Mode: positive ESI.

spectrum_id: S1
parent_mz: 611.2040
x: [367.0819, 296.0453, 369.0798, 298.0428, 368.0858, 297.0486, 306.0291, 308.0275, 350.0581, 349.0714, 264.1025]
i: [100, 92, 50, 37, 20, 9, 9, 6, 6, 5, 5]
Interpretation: Ranked ion formulas (unconfirmed): C22H35N4O16+ (95% of fragment height). Retention 236 s.

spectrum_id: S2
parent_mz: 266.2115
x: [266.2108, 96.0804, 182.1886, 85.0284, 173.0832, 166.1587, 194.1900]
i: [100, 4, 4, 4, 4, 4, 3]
annotation: ["precursor", "C6H10N+", null, "C4H5O2+", null, "C11H20N+", "C13H24N+ (loss of C3H4O2)"]
Interpretation: Tentative composition C16H28NO2+. (p = 0.65). Retention 464 s.

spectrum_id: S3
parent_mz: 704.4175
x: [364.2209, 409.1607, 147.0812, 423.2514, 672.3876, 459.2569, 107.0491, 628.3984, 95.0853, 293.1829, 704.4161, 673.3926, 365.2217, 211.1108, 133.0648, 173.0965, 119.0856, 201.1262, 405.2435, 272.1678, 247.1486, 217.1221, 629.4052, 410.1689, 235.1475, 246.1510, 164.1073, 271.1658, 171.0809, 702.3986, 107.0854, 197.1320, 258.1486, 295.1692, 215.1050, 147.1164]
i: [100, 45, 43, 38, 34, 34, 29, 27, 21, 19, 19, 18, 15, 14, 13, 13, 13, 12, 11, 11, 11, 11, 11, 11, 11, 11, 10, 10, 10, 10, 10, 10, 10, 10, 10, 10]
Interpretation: Small ions: 164.1073 C10H14NO+, 147.1164 C11H15+, 119.0856 C9H11+, 107.0854 C8H11+, 107.0491 C7H7O+, 95.0853 C7H11+. Retention 544 s.

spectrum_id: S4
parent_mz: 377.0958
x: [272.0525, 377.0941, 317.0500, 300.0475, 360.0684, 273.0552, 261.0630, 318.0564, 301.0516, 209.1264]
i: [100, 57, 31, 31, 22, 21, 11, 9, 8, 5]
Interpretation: Neutral losses: NH3 to 360.0684. Ranked ion formulas (unconfirmed): C15H18N2NaO8+ (75% of fragment height); C21H17N2O3S+ (73% of fragment height). Retention 594 s.

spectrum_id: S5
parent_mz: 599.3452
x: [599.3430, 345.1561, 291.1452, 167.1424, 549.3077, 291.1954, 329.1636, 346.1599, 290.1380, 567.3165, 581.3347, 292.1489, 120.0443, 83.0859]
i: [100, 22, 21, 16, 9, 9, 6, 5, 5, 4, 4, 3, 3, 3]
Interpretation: Neutral losses: H2O to 581.3347. Small ions: 83.0859 C6H11+. Retention 653 s.

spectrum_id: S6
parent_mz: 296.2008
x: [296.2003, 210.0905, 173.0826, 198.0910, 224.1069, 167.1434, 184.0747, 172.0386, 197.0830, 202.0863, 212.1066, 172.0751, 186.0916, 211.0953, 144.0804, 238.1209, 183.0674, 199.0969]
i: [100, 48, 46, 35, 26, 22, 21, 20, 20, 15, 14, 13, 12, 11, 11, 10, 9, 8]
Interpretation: Small ions: 172.0751 C11H10NO+, 167.1434 C11H19O+, 144.0804 C10H10N+. Retention 683 s.

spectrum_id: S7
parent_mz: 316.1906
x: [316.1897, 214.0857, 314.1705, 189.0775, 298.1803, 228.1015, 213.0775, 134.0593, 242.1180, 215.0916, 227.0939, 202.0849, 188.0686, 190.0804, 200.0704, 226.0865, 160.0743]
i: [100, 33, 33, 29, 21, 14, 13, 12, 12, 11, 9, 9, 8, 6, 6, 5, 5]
annotation: ["precursor", "C13H12NO2+", null, "C11H11NO2+•", "C19H24NO2+ (loss of H2O)", "C14H14NO2+ (loss of C5H12O)", "C13H11NO2+•", "C8H8NO+", "C15H16NO2+ (loss of C4H10O)", null, "C14H13NO2+•", null, null, null, "C12H10NO2+", null, null]
Interpretation: C19H26NO3+; most likely C19H25NO3 as [M+H]+. No structure assigned. Class: Quinolines and derivatives. (p = 0.94). Retention 753 s.

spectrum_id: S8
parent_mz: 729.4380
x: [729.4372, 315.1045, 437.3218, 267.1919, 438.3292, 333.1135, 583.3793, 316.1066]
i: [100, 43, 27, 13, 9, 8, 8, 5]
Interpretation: C36H66NaO13+; most likely C36H66O13 as [M+Na]+. No structure assigned. Retention 872 s.

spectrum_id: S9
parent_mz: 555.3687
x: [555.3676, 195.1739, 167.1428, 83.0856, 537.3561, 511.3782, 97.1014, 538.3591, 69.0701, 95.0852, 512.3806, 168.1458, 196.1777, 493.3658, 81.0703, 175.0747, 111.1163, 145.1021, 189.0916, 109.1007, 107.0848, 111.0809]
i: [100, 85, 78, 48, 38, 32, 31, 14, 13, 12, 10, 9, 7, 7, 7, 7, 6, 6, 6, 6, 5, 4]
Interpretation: Neutral losses: CO2 to 511.3782. Ranked ion formulas (unconfirmed): C34H51O6+ (66% of fragment height). Assuming C34H51O6+: fragment formulas: 537.3561 C34H49O5+, 511.3782 C33H51O4+, 195.1739 C13H23O+, 189.0916 C12H13O2+, 175.0747 C11H11O2+, 167.1428 C11H19O+, 111.1163 C8H15+, 111.0809 C7H11O+, 109.1007 C8H13+, 107.0848 C8H11+, 97.1014 C7H13+, 95.0852 C7H11+, 83.0856 C6H11+, 81.0703 C6H9+, 69.0701 C5H9+. Retention 1013 s.

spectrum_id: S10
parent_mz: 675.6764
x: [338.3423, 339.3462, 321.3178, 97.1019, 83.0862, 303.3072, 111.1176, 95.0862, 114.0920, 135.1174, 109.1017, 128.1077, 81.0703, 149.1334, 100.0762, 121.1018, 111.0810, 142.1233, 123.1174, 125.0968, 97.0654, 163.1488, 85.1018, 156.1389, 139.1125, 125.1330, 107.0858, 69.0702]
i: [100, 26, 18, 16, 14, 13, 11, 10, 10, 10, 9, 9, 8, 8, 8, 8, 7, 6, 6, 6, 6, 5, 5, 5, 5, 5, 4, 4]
annotation: ["C22H44NO+", null, null, "C7H13+", "C6H11+", null, "C8H15+", "C7H11+", "C6H12NO+", "C10H15+", "C8H13+", "C7H14NO+", "C6H9+", null, "C5H10NO+", "C9H13+", "C7H11O+", "C8H16NO+", "C9H15+", "C8H13O+", "C6H9O+", "C12H19+", "C6H13+", "C9H18NO+", "C9H15O+", "C9H17+", "C8H11+", "C5H9+"]
Interpretation: Tentatively the lipid FA 22:1 amide (C22H43NO, [2M+H]+). This ion alone may not settle the call. (p = 0.75). Retention 1073 s.

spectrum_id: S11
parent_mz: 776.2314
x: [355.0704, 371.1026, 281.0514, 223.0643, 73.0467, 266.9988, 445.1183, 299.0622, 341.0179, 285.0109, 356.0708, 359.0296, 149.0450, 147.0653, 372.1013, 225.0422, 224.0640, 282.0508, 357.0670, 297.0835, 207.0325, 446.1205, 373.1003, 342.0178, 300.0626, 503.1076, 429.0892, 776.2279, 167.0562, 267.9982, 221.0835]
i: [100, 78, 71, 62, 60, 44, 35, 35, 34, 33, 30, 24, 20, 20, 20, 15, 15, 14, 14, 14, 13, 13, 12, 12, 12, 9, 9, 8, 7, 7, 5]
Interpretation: Small ions: 167.0562 C6H7N4O2+, 147.0653 C6H11O4+. Retention 1178 s.

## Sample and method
Organism or sample type: Burkholderia
Instrument: impact
Strain: Burkholderia multivorans CF-1
Medium: LB
Time: 48 h
Extract: ethyl acetate
Dataset: Burkholderia trimethoprim LB
Tags: Burkholderia, Trimethoprim
Accession: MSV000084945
